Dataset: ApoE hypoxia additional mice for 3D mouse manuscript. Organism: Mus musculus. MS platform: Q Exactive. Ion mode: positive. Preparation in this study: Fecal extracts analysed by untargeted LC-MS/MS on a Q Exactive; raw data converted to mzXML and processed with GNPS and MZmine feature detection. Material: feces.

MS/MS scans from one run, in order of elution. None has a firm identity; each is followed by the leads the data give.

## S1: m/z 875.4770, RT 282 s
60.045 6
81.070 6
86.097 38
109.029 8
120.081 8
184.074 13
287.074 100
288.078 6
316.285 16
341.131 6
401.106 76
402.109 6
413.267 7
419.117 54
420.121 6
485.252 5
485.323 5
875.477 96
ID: Low-mass fragments fit 120.081 C8H10N+, 109.029 C6H5O2+, 86.097 C5H12N+, 81.070 C6H9+, 60.045 C2H6NO+. No formula scored well. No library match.

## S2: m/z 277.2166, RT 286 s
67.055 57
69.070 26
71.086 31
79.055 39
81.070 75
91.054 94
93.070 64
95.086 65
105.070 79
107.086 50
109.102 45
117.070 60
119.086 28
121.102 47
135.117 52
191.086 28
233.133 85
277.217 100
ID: Low-mass fragments fit 135.117 C10H15+, 121.102 C9H13+, 119.086 C9H11+, 117.070 C9H9+, 109.102 C8H13+, 107.086 C8H11+, 105.070 C8H9+, 95.086 C7H11+, 93.070 C7H9+, 91.054 C7H7+, 81.070 C6H9+, 79.055 C6H7+, 71.086 C5H11+, 69.070 C5H9+, 67.055 C5H7+. No formula scored well. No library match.

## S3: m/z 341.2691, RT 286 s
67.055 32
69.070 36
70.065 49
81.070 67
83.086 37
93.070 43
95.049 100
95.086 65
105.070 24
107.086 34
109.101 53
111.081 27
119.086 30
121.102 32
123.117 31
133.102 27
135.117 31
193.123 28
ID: Low-mass fragments fit 135.117 C10H15+, 133.102 C10H13+, 123.117 C9H15+, 121.102 C9H13+, 119.086 C9H11+, 111.081 C7H11O+, 109.101 C8H13+, 107.086 C8H11+, 105.070 C8H9+, 95.086 C7H11+, 95.049 C6H7O+, 93.070 C7H9+, 83.086 C6H11+, 81.070 C6H9+, 70.065 C4H8N+, 69.070 C5H9+, 67.055 C5H7+. No formula scored well. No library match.

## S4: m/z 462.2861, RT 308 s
69.070 36 C5H9+
72.081 41 C4H10N+
81.070 42 C6H9+
93.070 29 C7H9+
95.086 41 C7H11+
107.086 29 C8H11+
109.101 36 C8H13+
121.102 23 C9H13+
133.102 21 C10H13+
135.117 22 C10H15+
149.097 36 C10H13O+
151.076 100 C9H11O2+
152.079 22
180.139 47 C11H18NO+
191.107 41 C12H15O2+
226.144 70 C12H20NO3+
327.196 22 C21H27O3+
444.274 59 C26H38NO5+
ID: Tentative composition C26H40NO6+. This spectrum alone may not be enough to confirm it.

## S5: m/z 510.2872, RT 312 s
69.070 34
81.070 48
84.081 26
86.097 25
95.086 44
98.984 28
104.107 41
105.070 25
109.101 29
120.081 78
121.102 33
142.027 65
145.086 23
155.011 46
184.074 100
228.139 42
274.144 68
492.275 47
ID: Ranked ion formulas (unconfirmed): C30H40NO6+ (score 0.61, explains 90%); C21H45NNaO11+ (score 0.11, explains 95%). Under C30H40NO6+: fragment formulas: 492.275 C30H38NO5+, 274.144 C16H20NO3+, 228.139 C15H18NO+, 145.086 C7H13O3+, 121.102 C9H13+, 120.081 C8H10N+, 109.101 C8H13+, 105.070 C8H9+, 104.107 C5H14NO+, 95.086 C7H11+, 86.097 C5H12N+, 84.081 C5H10N+, 81.070 C6H9+, 69.070 C5H9+. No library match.

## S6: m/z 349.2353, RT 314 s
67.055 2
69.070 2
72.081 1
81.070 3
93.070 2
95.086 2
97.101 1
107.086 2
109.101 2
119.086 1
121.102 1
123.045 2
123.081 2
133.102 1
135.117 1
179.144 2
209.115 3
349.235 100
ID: Low-mass fragments fit 135.117 C10H15+, 133.102 C10H13+, 123.081 C8H11O+, 123.045 C7H7O2+, 121.102 C9H13+, 119.086 C9H11+, 109.101 C8H13+, 107.086 C8H11+, 97.101 C7H13+, 95.086 C7H11+, 93.070 C7H9+, 81.070 C6H9+, 72.081 C4H10N+, 69.070 C5H9+, 67.055 C5H7+. No formula scored well. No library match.

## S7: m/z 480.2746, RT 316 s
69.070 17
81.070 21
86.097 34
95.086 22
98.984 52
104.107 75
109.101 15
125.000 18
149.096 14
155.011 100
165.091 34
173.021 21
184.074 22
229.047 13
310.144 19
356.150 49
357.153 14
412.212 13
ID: Precursor loses C5H8 to 412.212. Low-mass fragments fit 149.096 C10H13O+, 109.101 C8H13+, 104.107 C5H14NO+, 95.086 C7H11+, 86.097 C5H12N+, 81.070 C6H9+, 69.070 C5H9+. No formula scored well. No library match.

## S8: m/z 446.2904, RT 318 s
69.070 23 C5H9+
81.070 14 C6H9+
86.097 10 C5H12N+
95.086 17 C7H11+
109.101 9 C8H13+
120.081 18 C8H10N+
121.102 8 C9H13+
135.117 8 C10H15+
149.096 15 C10H13O+
151.076 8 C9H11O2+
166.087 15 C9H12NO2+
189.128 7 C13H17O+
276.160 40 C16H22NO3+
277.163 7
322.165 100 C17H24NO5+
323.169 19
378.228 24 C21H32NO5+
405.309 22
ID: Ion C26H40NO5+, likely [M+H]+ of C26H39NO5; structure open.

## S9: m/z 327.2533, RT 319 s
67.055 77 C5H7+
69.070 35 C5H9+
81.070 98 C6H9+
83.086 37 C6H11+
93.070 43 C7H9+
95.086 88 C7H11+
97.101 32 C7H13+
107.086 43 C8H11+
109.101 100 C8H13+
119.086 32 C9H11+
121.102 51 C9H13+
125.097 70 C8H13O+
133.102 36 C10H13+
135.117 44 C10H15+
155.107 31 C9H15O2+
173.118 68 C9H17O3+
277.216 64 C18H29O2+
310.311 28
ID: Ion C19H35O4+, likely [M+H]+ of C19H34O4; structure open. Class: Fatty Acyls.

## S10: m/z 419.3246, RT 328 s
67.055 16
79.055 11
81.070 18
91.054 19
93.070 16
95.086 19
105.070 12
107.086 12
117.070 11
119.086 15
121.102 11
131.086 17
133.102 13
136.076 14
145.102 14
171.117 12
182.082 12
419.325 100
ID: Low-mass fragments fit 171.117 C13H15+, 145.102 C11H13+, 136.076 C8H10NO+, 133.102 C10H13+, 131.086 C10H11+, 121.102 C9H13+, 119.086 C9H11+, 117.070 C9H9+, 107.086 C8H11+, 105.070 C8H9+, 95.086 C7H11+, 93.070 C7H9+, 91.054 C7H7+, 81.070 C6H9+, 79.055 C6H7+, 67.055 C5H7+. No formula scored well. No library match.

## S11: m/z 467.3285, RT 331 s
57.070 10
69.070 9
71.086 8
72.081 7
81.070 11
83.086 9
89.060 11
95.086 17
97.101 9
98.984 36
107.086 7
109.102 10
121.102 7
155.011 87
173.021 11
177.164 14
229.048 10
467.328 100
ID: Tentative composition C29H43N2O3+. This scan alone may not settle the call.

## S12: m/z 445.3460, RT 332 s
56.050 21 C3H6N+
69.070 14 C5H9+
81.070 11 C6H9+
83.086 6 C6H11+
91.058 7 C4H11S+
95.086 12 C7H11+
104.053 73 C4H10NS+
104.107 100 C5H14NO+
107.086 6 C8H11+
109.102 10 C8H13+
114.092 13 C6H12NO+
136.076 47 C8H10NO+
165.055 27 C9H9O3+
165.091 25 C10H13O2+
182.082 39 C9H12NO3+
217.137 7 C10H21N2OS+
427.336 29 C24H47N2O2S+
428.339 7
ID: Tentative composition C24H49N2O3S+. This scan alone may not settle the call.
Candidates for C24H48N2O3S [M+H]+, with the chance of each: 11% CCCCCCCCCCCCCC(=O)NC(CCSC)C(=O)NC(CO)C(C)C (in silico) | 89% other

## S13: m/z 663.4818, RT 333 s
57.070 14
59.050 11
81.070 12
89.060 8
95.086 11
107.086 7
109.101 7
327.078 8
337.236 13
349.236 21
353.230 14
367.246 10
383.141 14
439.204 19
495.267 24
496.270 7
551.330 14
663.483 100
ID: Low-mass fragments fit 109.101 C8H13+, 107.086 C8H11+, 95.086 C7H11+, 89.060 C4H9O2+, 81.070 C6H9+, 59.050 C3H7O+, 57.070 C4H9+. No formula scored well. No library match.

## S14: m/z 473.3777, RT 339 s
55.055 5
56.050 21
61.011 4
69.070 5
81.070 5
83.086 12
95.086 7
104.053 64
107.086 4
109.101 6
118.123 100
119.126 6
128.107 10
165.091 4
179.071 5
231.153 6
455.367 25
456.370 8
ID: Precursor loses H2O to 455.367. Ranked ion formulas (unconfirmed): C26H53N2O3S+ (score 0.71, explains 92%). The first would be C26H52N2O3S as [M+H]+. Under C26H53N2O3S+: assigned ions: 455.367 C26H51N2O2S+, 231.153 C11H23N2OS+, 179.071 C10H11O3+, 165.091 C10H13O2+, 128.107 C7H14NO+, 118.123 C6H16NO+, 109.101 C8H13+, 107.086 C8H11+, 104.053 C4H10NS+, 95.086 C7H11+, 83.086 C6H11+, 81.070 C6H9+, 69.070 C5H9+, 61.011 C2H5S+, 56.050 C3H6N+, 55.055 C4H7+. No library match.

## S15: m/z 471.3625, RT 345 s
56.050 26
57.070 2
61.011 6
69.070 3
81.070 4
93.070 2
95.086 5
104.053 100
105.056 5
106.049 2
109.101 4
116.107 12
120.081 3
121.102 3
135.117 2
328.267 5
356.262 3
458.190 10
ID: Low-mass fragments fit 116.107 C6H14NO+, 56.050 C3H6N+. Ranked ion formulas (unconfirmed): C26H51N2O3S+ (score 0.16, explains 86%). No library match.

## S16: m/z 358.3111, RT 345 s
57.070 14 C4H9+
67.055 16 C5H7+
69.070 22 C5H9+
72.081 16 C4H10N+
81.070 24 C6H9+
83.086 11 C6H11+
86.097 23 C5H12N+
93.070 18 C7H9+
95.086 33 C7H11+
105.070 100 C8H9+
107.086 16 C8H11+
109.102 15 C8H13+
119.086 13 C9H11+
121.101 15 C9H13+
122.097 62 C8H12N+
163.076 13
247.097 28
358.311 44 C24H40NO+ (precursor)
ID: Ion C24H40NO+, likely [M+H]+ of C24H39NO; structure open.

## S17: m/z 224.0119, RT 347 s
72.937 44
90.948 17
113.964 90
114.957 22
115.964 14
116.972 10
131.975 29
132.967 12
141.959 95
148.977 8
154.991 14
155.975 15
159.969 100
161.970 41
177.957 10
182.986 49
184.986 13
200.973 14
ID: Reads as inorganic or metal-containing ion.

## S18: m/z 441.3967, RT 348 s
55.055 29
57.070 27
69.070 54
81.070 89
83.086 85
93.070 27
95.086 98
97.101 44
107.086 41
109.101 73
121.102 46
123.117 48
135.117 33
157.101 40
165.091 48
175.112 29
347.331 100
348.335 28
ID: Low-mass fragments fit 157.101 C12H13+, 135.117 C10H15+, 123.117 C9H15+, 121.102 C9H13+, 109.101 C8H13+, 107.086 C8H11+, 97.101 C7H13+, 95.086 C7H11+, 93.070 C7H9+, 83.086 C6H11+, 81.070 C6H9+, 69.070 C5H9+, 57.070 C4H9+, 55.055 C4H7+. No formula scored well. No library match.

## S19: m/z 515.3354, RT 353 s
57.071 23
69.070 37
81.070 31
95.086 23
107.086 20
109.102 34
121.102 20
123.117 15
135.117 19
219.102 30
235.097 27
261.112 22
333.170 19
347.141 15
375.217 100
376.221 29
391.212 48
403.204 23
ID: Low-mass fragments fit 135.117 C10H15+, 123.117 C9H15+, 121.102 C9H13+, 109.102 C8H13+, 107.086 C8H11+, 95.086 C7H11+, 81.070 C6H9+, 69.070 C5H9+, 57.071 C4H9+. Ranked ion formulas (unconfirmed): C31H47O6+ (score 0.21, explains 86%). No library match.

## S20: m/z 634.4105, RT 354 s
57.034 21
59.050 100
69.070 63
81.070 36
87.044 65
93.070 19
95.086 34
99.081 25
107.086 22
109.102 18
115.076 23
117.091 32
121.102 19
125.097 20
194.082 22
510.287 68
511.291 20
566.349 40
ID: Precursor loses C5H8 to 566.349. Ranked ion formulas (unconfirmed): C39H56NO6+ (score 0.73, explains 96%). Under C39H56NO6+: fragments: 566.349 C34H48NO6+, 510.287 C30H40NO6+, 194.082 C10H12NO3+, 125.097 C8H13O+, 121.102 C9H13+, 117.091 C6H13O2+, 115.076 C6H11O2+, 109.102 C8H13+, 107.086 C8H11+, 99.081 C6H11O+, 95.086 C7H11+, 93.070 C7H9+, 87.044 C4H7O2+, 81.070 C6H9+, 69.070 C5H9+, 59.050 C3H7O+, 57.034 C3H5O+. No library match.

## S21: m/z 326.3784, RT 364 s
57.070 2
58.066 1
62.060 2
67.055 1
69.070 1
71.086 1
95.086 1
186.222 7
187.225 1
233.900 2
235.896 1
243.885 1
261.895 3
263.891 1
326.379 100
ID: Ion formula C22H48N+; adduct and structure open.

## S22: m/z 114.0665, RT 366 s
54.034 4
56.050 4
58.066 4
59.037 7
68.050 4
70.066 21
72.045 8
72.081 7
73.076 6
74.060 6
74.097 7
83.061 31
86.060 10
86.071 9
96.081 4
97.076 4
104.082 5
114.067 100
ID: Ion formula C4H8N3O+; adduct and structure open. Possibly formed in the source.

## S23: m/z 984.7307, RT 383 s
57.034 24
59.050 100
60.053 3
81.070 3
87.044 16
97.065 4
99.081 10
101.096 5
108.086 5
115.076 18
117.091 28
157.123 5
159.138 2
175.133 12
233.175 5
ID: Low-mass fragments fit 157.123 C9H17O2+, 117.091 C6H13O2+, 115.076 C6H11O2+, 101.096 C6H13O+, 99.081 C6H11O+, 87.044 C4H7O2+, 59.050 C3H7O+, 57.034 C3H5O+. No formula scored well. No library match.

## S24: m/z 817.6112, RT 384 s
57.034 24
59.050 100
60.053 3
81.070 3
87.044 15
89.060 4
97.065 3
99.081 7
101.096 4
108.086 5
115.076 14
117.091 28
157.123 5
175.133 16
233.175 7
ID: Low-mass fragments fit 117.091 C6H13O2+, 115.076 C6H11O2+, 99.081 C6H11O+, 87.044 C4H7O2+, 59.050 C3H7O+, 57.034 C3H5O+. No formula scored well. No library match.

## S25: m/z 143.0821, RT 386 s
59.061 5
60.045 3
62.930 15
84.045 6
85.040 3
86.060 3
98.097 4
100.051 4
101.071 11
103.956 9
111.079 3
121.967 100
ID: Precursor loses C2H2O to 101.071. Low-mass fragments fit 101.071 C4H9N2O+, 84.045 C4H6NO+. No formula scored well. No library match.
